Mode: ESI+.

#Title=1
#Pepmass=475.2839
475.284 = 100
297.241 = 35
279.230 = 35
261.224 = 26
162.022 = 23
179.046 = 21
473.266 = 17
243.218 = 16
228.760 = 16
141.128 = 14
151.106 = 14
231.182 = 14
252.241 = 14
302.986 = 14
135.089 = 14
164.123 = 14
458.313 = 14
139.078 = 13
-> Likely formula C23H42N2O6S ([M+H]+, ion C23H43N2O6S+). Likely class: Carboxylic acids and derivatives. This scan alone may not settle the call. RT 4.5 min.
Peak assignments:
  141.128 = C9H17O+
  162.022 = C5H8NO3S+
  179.046 = C8H7N2O3+
  261.224 = C15H33OS+
  297.241 = C18H33O3+ (loss of C5H10N2O3S)
  475.284 = C23H43N2O6S+ (precursor)

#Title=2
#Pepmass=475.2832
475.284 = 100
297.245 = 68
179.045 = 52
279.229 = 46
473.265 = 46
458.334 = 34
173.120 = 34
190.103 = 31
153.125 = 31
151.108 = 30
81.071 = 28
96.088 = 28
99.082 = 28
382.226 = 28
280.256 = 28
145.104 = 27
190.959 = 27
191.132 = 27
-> Ion formula probably C23H43N2O6S+. This scan alone may not settle the call. RT 4.5 min.
Peak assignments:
  81.071 = C6H9+
  99.082 = C6H11O+
  145.104 = C8H17S+
  151.108 = C5H15N2O3+
  179.045 = C8H7N2O3+
  382.226 = C17H36NO6S+ (loss of C6H7N)
  475.284 = C23H43N2O6S+ (precursor)

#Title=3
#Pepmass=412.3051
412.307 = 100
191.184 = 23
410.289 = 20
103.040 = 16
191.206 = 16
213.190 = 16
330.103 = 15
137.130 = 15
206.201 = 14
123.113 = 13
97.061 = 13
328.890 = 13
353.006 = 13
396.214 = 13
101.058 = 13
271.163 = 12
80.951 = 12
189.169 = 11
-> Ion formula probably C23H42NO5+. This scan alone may not settle the call. Much of the strong signal is not assigned to this ion. RT 4.6 min.

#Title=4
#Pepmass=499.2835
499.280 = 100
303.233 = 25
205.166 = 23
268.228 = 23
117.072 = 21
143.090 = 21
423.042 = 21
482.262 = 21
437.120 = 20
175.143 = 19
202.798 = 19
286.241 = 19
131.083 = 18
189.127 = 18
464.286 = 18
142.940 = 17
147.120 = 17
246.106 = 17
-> Tentatively Leukotriene D-3, CCCCCCCCC=CC=CC=CC(SCC(N)C(=O)NCC(=O)O)C(O)CCCC(=O)O or a related isomer (C25H42N2O6S, [M+H]+). This scan alone may not settle the call. RT 4.6 min.
Peak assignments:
  117.072 = C6H13S+
  131.083 = C5H11N2O2+
  143.090 = C8H15S+
  147.120 = C8H19S+
  175.143 = C8H19N2O2+
  189.127 = C13H17O+
  268.228 = C16H30NO2+
  499.280 = C25H43N2O6S+ (precursor)
Chance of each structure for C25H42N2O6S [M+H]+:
  Leukotriene D-3, CCCCCCCCC=CC=CC=CC(SCC(N)C(=O)NCC(=O)O)C(O)CCCC(=O)O: 66%
  something else: 34%

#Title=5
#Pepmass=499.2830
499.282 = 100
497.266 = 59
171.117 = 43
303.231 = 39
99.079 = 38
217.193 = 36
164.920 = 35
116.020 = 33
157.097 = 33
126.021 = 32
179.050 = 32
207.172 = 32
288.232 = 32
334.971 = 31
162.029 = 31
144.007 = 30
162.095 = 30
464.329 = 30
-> Ion formula probably C25H43N2O6S+. This scan alone may not settle the call. RT 4.6 min.
Peak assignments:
  99.079 = C6H11O+
  126.021 = C2H8NO3S+
  157.097 = C7H13N2O2+
  162.095 = C7H16NOS+
  171.117 = C13H15+
  179.050 = C13H7O+
  217.193 = C16H25+
  288.232 = C19H30NO+
  303.231 = C20H31O2+ (loss of C5H12N2O4S)
  499.282 = C25H43N2O6S+ (precursor)

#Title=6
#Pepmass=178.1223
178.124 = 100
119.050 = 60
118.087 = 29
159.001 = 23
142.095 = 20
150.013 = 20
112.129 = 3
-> Composition C11H16NO+; not identified further. This scan alone may not settle the call. RT 4.6 min.

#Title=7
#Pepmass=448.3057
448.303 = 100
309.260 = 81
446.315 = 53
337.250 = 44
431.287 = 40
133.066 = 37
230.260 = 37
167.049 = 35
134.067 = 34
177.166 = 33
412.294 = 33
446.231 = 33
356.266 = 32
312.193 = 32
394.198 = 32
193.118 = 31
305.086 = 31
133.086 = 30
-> Ion formula probably C26H42NO5+. Much of the strong signal is not assigned to this ion. RT 4.7 min.

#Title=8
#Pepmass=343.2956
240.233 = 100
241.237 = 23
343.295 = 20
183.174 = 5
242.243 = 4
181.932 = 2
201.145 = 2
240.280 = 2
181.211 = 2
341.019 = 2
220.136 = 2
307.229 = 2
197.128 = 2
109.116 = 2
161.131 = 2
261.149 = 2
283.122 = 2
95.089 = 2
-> Composition C19H39N2O3+; not identified further. Likely class: Carboxylic acids and derivatives. This scan alone may not settle the call. RT 4.7 min.
Peak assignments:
  183.174 = C12H23O+ (loss of C7H16N2O2)
  240.233 = C15H30NO+ (loss of C4H9NO2)
  343.295 = C19H39N2O3+ (precursor)

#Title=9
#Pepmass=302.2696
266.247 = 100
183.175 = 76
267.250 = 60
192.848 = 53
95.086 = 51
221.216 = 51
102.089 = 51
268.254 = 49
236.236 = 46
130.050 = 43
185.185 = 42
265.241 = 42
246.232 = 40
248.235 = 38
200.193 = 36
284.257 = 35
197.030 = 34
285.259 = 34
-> Precursor loses H2O to 284.257, 2 H2O to 266.247. Low-mass fragments fit 95.086 C7H11+. Formula: undetermined. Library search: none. RT 4.7 min.

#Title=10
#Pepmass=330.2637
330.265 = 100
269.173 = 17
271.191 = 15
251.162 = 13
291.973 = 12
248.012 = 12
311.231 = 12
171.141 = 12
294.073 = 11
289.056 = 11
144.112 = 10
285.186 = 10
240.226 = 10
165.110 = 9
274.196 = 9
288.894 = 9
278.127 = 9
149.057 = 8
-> Ion formula probably C18H36NO4+. This scan alone may not settle the call. RT 4.7 min.

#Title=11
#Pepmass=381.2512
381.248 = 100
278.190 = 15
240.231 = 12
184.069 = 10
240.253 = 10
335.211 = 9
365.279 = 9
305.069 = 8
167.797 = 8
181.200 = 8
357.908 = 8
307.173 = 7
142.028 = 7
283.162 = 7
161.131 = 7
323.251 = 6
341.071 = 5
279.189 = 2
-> Precursor loses C2H6O to 335.211, C2H8NO4P to 240.231. Formula: undetermined. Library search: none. RT 4.7 min.

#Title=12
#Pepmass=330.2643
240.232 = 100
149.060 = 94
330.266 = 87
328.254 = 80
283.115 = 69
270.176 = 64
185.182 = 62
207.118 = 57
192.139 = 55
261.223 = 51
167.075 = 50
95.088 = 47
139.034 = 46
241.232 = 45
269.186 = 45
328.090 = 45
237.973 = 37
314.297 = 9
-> Ion formula probably C18H36NO4+. Much of the strong signal is not assigned to this ion. RT 4.7 min.

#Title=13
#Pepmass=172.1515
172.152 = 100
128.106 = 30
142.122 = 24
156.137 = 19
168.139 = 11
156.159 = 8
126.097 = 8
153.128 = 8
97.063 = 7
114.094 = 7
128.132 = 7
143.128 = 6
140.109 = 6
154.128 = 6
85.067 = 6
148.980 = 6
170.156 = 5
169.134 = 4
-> Formula: undetermined. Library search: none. RT 4.7 min.

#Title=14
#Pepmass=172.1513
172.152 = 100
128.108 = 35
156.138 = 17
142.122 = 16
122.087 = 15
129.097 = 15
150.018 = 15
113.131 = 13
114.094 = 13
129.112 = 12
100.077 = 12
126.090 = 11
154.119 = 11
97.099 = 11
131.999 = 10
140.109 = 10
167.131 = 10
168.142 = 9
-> Formula: undetermined. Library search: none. RT 4.8 min.

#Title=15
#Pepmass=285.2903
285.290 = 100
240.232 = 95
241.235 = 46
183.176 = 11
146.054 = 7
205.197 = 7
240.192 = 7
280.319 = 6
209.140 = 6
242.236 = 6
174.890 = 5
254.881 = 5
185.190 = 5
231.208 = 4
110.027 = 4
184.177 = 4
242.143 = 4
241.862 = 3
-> Ion formula probably C17H37N2O+. RT 4.8 min.
Peak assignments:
  185.190 = C12H25O+ (loss of C5H12N2)
  240.232 = C15H30NO+ (loss of C2H7N)
  285.290 = C17H37N2O+ (precursor)
Chance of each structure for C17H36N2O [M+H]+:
  N-[2-(dimethylamino)ethyl]tridecanamide, CCCCCCCCCCCCC(=O)NCCN(C)C: 17%
  N-[3-(Dimethylamino)propyl]dodecanamide, CCCCCCCCCCCC(=O)NCCCN(C)C: 10%
  N-[3-(ethylamino)propyl]dodecanamide, CCCCCCCCCCCC(=O)NCCCNCC: 9%
  something else: 64%

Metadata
Organism or sample type: Homo sapiens
Mass spectrometer: maXis
Time: week 6
Treatment: common beauty products applied
Clinical group: healthy
Method: C18 positive ESI, maXis Q-TOF
Material: skin swab, Armpit
Project: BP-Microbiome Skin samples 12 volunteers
